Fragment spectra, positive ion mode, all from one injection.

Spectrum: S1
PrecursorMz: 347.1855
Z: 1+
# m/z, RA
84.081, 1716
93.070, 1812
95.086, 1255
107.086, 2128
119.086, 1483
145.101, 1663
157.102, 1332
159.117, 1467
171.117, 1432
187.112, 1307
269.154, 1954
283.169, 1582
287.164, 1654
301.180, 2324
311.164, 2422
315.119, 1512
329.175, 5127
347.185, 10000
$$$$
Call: Mass differences fit H2O to 329.175, 2 H2O to 311.164, CH2O2 to 301.180, C2H4O2 to 287.164. Small ions: 171.117 C13H15+, 159.117 C12H15+, 157.102 C12H13+, 145.101 C11H13+, 119.086 C9H11+, 107.086 C8H11+, 95.086 C7H11+, 93.070 C7H9+, 84.081 C5H10N+. Often a marker: 84.081 (lysine or pipecolate immonium); isomers are possible. No formula scored well. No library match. Elutes at 7.2 min.

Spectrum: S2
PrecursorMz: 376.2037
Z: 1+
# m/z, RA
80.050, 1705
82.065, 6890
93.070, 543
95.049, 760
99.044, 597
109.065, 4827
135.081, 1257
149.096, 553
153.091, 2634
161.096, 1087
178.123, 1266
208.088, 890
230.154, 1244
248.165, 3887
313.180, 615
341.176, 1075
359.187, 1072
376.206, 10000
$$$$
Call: Small ions: 153.091 C9H13O2+, 149.096 C10H13O+, 135.081 C9H11O+, 109.065 C7H9O+, 99.044 C5H7O2+, 95.049 C6H7O+, 93.070 C7H9+, 82.065 C5H8N+, 80.050 C5H6N+. Candidate ion formulas, none certain: C22H31ClNO2+ (score 0.35, explains 88%). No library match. Elutes at 8.0 min.

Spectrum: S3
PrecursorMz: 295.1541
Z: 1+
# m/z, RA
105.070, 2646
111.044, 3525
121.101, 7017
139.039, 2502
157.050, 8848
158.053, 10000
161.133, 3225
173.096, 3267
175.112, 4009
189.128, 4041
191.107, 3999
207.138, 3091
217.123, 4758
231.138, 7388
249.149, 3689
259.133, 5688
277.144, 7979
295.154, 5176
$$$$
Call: Likely formula C16H22O5 ([M+H]+, ion C16H23O5+). Elutes at 6.8 min.
Assigned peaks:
- 105.070 C8H9+
- 111.044 C6H7O2+
- 121.101 C9H13+
- 139.039 C7H7O3+
- 157.050 C7H9O4+
- 161.133 C12H17+
- 173.096 C12H13O+
- 175.112 C12H15O+
- 189.128 C13H17O+
- 191.107 C12H15O2+
- 207.138 C13H19O2+ (C3H4O3 lost)
- 217.123 C14H17O2+ (C2H6O3 lost)
- 231.138 C15H19O2+ (CH2O2 + H2O lost)
- 249.149 C15H21O3+ (CH2O2 lost)
- 259.133 C16H19O3+ (2 H2O lost)
- 277.144 C16H21O4+ (H2O lost)
- 295.154 C16H23O5+ precursor

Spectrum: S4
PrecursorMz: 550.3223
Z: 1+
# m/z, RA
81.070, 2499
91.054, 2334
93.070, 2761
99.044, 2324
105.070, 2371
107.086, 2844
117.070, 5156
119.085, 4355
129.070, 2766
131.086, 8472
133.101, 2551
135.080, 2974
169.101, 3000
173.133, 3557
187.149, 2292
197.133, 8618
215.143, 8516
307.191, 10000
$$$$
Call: Likely formula C26H44O11 ([M+NH4]+, ion C26H48NO11+). Elutes at 8.0 min.
Assigned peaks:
- 81.070 C6H9+
- 91.054 C7H7+
- 93.070 C7H9+
- 99.044 C5H7O2+
- 105.070 C8H9+
- 107.086 C8H11+
- 117.070 C9H9+
- 119.085 C9H11+
- 129.070 C10H9+
- 131.086 C10H11+
- 133.101 C10H13+
- 135.080 C9H11O+
- 169.101 C13H13+
- 173.133 C13H17+
- 187.149 C14H19+
- 197.133 C15H17+
- 215.143 C15H19O+

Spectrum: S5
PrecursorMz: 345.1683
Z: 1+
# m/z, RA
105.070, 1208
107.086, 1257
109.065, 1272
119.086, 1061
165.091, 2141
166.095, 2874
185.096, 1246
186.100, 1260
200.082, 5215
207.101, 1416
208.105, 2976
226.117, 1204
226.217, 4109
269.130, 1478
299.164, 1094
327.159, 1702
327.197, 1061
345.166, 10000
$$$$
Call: Mass differences fit H2O to 327.159, CH2O2 to 299.164. Small ions: 165.091 C10H13O2+, 119.086 C9H11+, 109.065 C7H9O+, 107.086 C8H11+, 105.070 C8H9+. No formula scored well. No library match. Elutes at 8.0 min.

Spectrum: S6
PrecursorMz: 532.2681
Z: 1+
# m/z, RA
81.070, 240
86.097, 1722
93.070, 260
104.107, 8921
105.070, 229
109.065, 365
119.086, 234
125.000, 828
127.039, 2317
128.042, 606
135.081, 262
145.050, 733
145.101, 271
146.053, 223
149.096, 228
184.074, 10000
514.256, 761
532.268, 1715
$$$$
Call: Candidate ion formulas, none certain: C25H43NO9P+ (score 0.82, explains 90%). The first would be C25H42NO9P as [M+H]+. If C25H43NO9P+: main product ions: 514.256 C25H41NO8P+, 184.074 C5H15NO4P+, 145.050 C6H9O4+, 127.039 C6H7O3+, 125.000 C2H6O4P+, 104.107 C5H14NO+, 86.097 C5H12N+. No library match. Elutes at 7.0 min.

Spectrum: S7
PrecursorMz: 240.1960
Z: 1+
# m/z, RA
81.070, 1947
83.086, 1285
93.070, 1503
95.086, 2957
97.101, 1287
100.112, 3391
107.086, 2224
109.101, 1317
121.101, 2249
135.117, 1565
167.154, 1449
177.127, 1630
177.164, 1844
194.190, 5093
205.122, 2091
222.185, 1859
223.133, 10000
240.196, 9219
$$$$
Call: Composition C14H26NO2+; not identified further. Elutes at 8.0 min.
Assigned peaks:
- 81.070 C6H9+
- 83.086 C6H11+
- 93.070 C7H9+
- 95.086 C7H11+
- 97.101 C7H13+
- 100.112 C6H14N+
- 107.086 C8H11+
- 109.101 C8H13+
- 121.101 C9H13+
- 135.117 C10H15+
- 177.127 C12H17O+ (C2H9NO lost)
- 177.164 C13H21+ (CH5NO2 lost)
- 194.190 C13H24N+ (CH2O2 lost)
- 222.185 C14H24NO+ (H2O lost)
- 240.196 C14H26NO2+ precursor

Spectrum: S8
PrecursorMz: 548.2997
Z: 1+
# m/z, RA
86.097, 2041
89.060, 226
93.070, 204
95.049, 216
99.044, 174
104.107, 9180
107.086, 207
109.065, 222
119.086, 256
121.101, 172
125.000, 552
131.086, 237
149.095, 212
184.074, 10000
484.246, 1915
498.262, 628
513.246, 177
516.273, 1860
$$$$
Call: Mass differences fit CH4O to 516.273. Small ions: 104.107 C5H14NO+, 86.097 C5H12N+. Often a marker: 104.107 (choline); isomers are possible. Candidate ion formulas, none certain: C26H47NO9P+ (score 0.10, explains 95%). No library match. Elutes at 7.6 min.

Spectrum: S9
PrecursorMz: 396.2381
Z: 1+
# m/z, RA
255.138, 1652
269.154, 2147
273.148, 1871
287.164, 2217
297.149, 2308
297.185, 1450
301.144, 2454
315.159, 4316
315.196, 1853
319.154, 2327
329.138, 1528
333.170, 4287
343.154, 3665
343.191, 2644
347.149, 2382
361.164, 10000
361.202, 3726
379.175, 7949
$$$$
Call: Likely formula C21H30O6 ([M+NH4]+, ion C21H34NO6+). Elutes at 7.0 min.
Assigned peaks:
- 269.154 C18H21O2+
- 287.164 C18H23O3+
- 297.149 C19H21O3+ (C2H13NO3 lost)
- 297.185 C20H25O2+ (CH9NO4 lost)
- 301.144 C18H21O4+ (C3H13NO2 lost)
- 315.159 C19H23O4+ (C2H11NO2 lost)
- 315.196 C20H27O3+ (CH7NO3 lost)
- 319.154 C18H23O5+ (C3H11NO lost)
- 333.170 C19H25O5+ (C2H9NO lost)
- 343.191 C21H27O4+ (2 H2O + NH3 lost)
- 361.202 C21H29O5+ (H2O + NH3 lost)

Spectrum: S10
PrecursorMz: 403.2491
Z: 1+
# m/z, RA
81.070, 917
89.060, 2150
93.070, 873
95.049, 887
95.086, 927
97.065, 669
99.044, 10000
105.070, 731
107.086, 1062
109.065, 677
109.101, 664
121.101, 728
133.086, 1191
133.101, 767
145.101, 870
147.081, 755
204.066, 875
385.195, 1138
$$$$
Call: Candidate ion formulas, none certain: C24H35O5+ (score 0.76, explains 90%). The first would be C24H34O5 as [M+H]+. If C24H35O5+: assigned ions: 147.081 C10H11O+, 145.101 C11H13+, 133.101 C10H13+, 121.101 C9H13+, 109.101 C8H13+, 109.065 C7H9O+, 107.086 C8H11+, 105.070 C8H9+, 99.044 C5H7O2+, 97.065 C6H9O+, 95.086 C7H11+, 95.049 C6H7O+, 93.070 C7H9+, 81.070 C6H9+. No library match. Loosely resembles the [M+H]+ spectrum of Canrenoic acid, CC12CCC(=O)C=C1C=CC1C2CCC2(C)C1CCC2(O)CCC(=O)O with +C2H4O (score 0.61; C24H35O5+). Elutes at 8.3 min.

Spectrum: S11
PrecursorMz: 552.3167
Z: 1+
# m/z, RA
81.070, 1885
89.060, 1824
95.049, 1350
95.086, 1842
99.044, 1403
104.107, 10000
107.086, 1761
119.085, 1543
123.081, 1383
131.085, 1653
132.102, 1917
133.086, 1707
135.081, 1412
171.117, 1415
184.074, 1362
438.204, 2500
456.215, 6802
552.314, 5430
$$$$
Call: Candidate ion formulas, none certain: C29H46NO9+ (score 0.73, explains 96%). If C29H46NO9+: fragments: 171.117 C13H15+, 135.081 C9H11O+, 133.086 C6H13O3+, 131.085 C10H11+, 123.081 C8H11O+, 119.085 C9H11+, 107.086 C8H11+, 99.044 C5H7O2+, 95.086 C7H11+, 95.049 C6H7O+, 89.060 C4H9O2+, 81.070 C6H9+. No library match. Elutes at 7.7 min.

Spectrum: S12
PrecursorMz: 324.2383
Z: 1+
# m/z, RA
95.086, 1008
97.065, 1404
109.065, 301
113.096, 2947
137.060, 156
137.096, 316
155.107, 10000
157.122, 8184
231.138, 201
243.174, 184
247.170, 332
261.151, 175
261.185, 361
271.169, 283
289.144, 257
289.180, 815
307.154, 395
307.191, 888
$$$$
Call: [M+NH4]+ of C15H30O6; a weak lead is 2-[2-[2-(2-hydroxyethoxy)ethoxy]ethoxy]ethyl heptanoate, CCCCCCC(=O)OCCOCCOCCOCCO or something close to it. Elutes at 8.1 min.
Ranked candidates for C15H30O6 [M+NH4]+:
- 2-[2-[2-(2-hydroxyethoxy)ethoxy]ethoxy]ethyl heptanoate, CCCCCCC(=O)OCCOCCOCCOCCO 41%
- something else 59%
Assigned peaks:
- 95.086 C7H11+
- 97.065 C6H9O+
- 113.096 C7H13O+
- 155.107 C9H15O2+
- 157.122 C9H17O2+

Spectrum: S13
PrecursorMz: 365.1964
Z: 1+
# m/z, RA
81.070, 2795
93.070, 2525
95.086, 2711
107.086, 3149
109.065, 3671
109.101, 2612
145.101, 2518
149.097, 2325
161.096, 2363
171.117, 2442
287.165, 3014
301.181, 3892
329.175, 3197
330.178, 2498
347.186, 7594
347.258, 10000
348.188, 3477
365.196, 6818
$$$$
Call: Likely formula C20H28O6 ([M+H]+, ion C20H29O6+). Elutes at 7.9 min.
Assigned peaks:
- 81.070 C6H9+
- 93.070 C7H9+
- 95.086 C7H11+
- 107.086 C8H11+
- 109.065 C7H9O+
- 109.101 C8H13+
- 145.101 C11H13+
- 149.097 C10H13O+
- 161.096 C11H13O+
- 171.117 C13H15+
- 287.165 C18H23O3+ (C2H6O3 lost)
- 301.181 C19H25O3+ (CH2O2 + H2O lost)
- 329.175 C20H25O4+ (2 H2O lost)
- 347.186 C20H27O5+ (H2O lost)
- 365.196 C20H29O6+ precursor

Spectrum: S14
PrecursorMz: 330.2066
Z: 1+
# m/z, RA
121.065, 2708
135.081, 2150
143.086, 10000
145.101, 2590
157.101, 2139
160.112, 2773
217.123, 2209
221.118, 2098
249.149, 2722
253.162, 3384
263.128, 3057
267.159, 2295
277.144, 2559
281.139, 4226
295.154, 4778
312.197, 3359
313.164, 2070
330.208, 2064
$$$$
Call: Ion formula probably C20H28NO3+. Elutes at 7.1 min.
Assigned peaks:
- 121.065 C8H9O+
- 135.081 C9H11O+
- 143.086 C11H11+
- 145.101 C11H13+
- 157.101 C12H13+
- 160.112 C11H14N+
- 217.123 C14H17O2+
- 221.118 C13H17O3+
- 249.149 C15H21O3+ (C5H7N lost)
- 312.197 C20H26NO2+ (H2O lost)
- 330.208 C20H28NO3+ precursor

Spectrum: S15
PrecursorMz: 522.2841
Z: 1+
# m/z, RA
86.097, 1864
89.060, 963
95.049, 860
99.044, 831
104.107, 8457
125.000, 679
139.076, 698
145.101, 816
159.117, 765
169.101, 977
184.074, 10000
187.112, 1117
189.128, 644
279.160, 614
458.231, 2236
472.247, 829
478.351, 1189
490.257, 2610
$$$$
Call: Mass differences fit CH4O to 490.257. Small ions: 169.101 C13H13+, 159.117 C12H15+, 145.101 C11H13+, 139.076 C8H11O2+, 104.107 C5H14NO+, 99.044 C5H7O2+, 95.049 C6H7O+, 89.060 C4H9O2+, 86.097 C5H12N+. Often a marker: 104.107 (choline); isomers are possible. Candidate ion formulas, none certain: C24H45NO9P+ (score 0.08, explains 95%). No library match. Elutes at 7.0 min.

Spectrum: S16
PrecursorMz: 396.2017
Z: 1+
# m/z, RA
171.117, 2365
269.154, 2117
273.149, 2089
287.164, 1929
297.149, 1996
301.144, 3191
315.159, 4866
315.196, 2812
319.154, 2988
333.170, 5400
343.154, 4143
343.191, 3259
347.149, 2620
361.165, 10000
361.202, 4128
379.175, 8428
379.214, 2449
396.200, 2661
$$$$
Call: Likely formula C20H26O7 ([M+NH4]+, ion C20H30NO7+). This scan alone may not settle the call. Elutes at 7.3 min.
Assigned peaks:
- 171.117 C13H15+
- 269.154 C18H21O2+
- 273.149 C17H21O3+
- 287.164 C18H23O3+
- 297.149 C19H21O3+ (CH9NO4 lost)
- 301.144 C18H21O4+ (C2H9NO3 lost)
- 315.159 C19H23O4+ (CH7NO3 lost)
- 319.154 C18H23O5+ (C2H7NO2 lost)
- 333.170 C19H25O5+ (CH5NO2 lost)
- 343.154 C20H23O5+ (2 H2O + NH3 lost)
- 347.149 C19H23O6+ (CH7NO lost)
- 361.165 C20H25O6+ (H2O + NH3 lost)
- 379.175 C20H27O7+ (NH3 lost)
- 396.200 C20H30NO7+ precursor

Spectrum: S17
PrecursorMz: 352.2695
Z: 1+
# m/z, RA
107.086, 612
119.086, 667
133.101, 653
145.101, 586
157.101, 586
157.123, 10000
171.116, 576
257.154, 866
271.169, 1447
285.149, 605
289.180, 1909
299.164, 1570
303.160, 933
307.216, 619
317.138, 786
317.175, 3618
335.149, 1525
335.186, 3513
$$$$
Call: Likely formula C17H34O6 ([M+NH4]+, ion C17H38NO6+). Some main peaks are unassigned, so the spectrum may be mixed. Elutes at 8.1 min.

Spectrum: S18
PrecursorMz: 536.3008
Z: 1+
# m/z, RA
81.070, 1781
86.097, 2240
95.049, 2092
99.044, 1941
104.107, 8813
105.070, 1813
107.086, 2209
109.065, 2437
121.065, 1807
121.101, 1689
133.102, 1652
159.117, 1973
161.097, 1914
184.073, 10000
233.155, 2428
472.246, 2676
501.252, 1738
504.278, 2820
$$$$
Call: Small ions: 159.117 C12H15+, 133.102 C10H13+, 121.101 C9H13+, 121.065 C8H9O+, 109.065 C7H9O+, 107.086 C8H11+, 105.070 C8H9+, 104.107 C5H14NO+, 99.044 C5H7O2+, 95.049 C6H7O+, 86.097 C5H12N+, 81.070 C6H9+. Often a marker: 104.107 (choline); isomers are possible. No formula scored well. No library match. Elutes at 7.5 min.

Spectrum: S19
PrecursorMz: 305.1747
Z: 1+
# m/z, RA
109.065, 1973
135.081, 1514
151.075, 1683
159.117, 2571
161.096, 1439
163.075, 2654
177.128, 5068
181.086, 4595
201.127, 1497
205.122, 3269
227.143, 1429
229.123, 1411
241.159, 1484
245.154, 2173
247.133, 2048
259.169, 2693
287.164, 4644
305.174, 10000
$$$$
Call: Mass differences fit H2O to 287.164, CH2O2 to 259.169, C2H4O2 to 245.154, C6H10O4 to 159.117. Small ions: 159.117 C12H15+, 151.075 C9H11O2+, 135.081 C9H11O+, 109.065 C7H9O+. No formula scored well. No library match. Elutes at 7.5 min.

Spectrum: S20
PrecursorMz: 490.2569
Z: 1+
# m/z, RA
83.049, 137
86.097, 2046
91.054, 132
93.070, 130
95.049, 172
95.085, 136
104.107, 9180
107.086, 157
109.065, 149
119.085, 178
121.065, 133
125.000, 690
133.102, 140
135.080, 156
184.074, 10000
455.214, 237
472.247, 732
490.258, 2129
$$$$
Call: Candidate ion formulas, none certain: C23H41NO8P+ (score 0.82, explains 97%). The first would be C23H40NO8P as [M+H]+. If C23H41NO8P+: fragments: 472.247 C23H39NO7P+, 184.074 C5H15NO4P+, 125.000 C2H6O4P+, 104.107 C5H14NO+, 86.097 C5H12N+. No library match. Elutes at 6.7 min.

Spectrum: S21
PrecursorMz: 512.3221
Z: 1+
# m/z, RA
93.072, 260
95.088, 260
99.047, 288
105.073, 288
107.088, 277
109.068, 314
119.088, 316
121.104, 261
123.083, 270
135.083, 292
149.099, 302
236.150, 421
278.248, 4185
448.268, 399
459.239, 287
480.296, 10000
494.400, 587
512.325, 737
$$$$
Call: Mass differences fit CH4O to 480.296. Candidate ion formulas, none certain: C27H46NO8+ (score 0.16, explains 34%). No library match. Elutes at 7.5 min.

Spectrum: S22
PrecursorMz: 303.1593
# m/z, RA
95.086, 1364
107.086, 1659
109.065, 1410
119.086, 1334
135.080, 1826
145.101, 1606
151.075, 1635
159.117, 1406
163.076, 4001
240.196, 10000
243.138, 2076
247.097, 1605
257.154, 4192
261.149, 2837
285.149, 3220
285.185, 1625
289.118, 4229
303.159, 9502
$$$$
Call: Composition C18H23O4+; not identified further. Elutes at 7.9 min.
Assigned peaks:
- 95.086 C7H11+
- 107.086 C8H11+
- 109.065 C7H9O+
- 119.086 C9H11+
- 135.080 C9H11O+
- 145.101 C11H13+
- 151.075 C9H11O2+
- 159.117 C12H15+
- 163.076 C10H11O2+
- 243.138 C16H19O2+ (C2H4O2 lost)
- 247.097 C14H15O4+ (C4H8 lost)
- 257.154 C17H21O2+ (CH2O2 lost)
- 261.149 C16H21O3+ (C2H2O lost)
- 285.149 C18H21O3+ (H2O lost)
- 303.159 C18H23O4+ precursor

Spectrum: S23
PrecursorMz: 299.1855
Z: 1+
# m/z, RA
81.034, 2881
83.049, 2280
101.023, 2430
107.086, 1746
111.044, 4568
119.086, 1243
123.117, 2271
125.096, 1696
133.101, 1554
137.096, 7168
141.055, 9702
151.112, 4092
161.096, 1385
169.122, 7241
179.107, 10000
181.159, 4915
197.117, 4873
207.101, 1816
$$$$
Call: Likely formula C16H26O5 ([M+H]+, ion C16H27O5+). Elutes at 8.3 min.
Assigned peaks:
- 81.034 C5H5O+
- 83.049 C5H7O+
- 101.023 C4H5O3+
- 107.086 C8H11+
- 111.044 C6H7O2+
- 119.086 C9H11+
- 123.117 C9H15+
- 125.096 C8H13O+
- 133.101 C10H13+
- 137.096 C9H13O+
- 141.055 C7H9O3+
- 151.112 C10H15O+
- 161.096 C11H13O+
- 169.122 C10H17O2+
- 179.107 C11H15O2+
- 181.159 C12H21O+
- 197.117 C11H17O3+

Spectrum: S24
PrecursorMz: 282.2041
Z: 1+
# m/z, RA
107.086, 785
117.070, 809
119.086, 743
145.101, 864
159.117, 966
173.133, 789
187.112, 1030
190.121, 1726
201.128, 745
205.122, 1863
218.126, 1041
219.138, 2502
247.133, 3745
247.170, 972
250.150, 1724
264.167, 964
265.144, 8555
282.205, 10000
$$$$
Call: No formula scored well. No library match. Elutes at 8.4 min.

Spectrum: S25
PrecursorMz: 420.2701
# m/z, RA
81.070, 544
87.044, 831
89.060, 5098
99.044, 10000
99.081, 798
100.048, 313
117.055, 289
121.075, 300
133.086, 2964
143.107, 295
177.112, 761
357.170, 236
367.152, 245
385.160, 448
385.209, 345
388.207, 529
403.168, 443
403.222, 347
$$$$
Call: Small ions: 133.086 C6H13O3+, 99.081 C6H11O+, 99.044 C5H7O2+, 89.060 C4H9O2+, 87.044 C4H7O2+, 81.070 C6H9+. Often a marker: 133.086 (polyethylene glycol unit), 89.060 (polyethylene glycol unit); isomers are possible. No formula scored well. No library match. Elutes at 6.9 min.

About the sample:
Source given for the study: Ocean Environmental Samples
Mass spectrometer: Q Exactive
Setting: ocean, CCE P2107 cruise
Method: Q Exactive
Title: 220420 CCEP2107JA EnvMetabOrbi
Keywords: Ocean
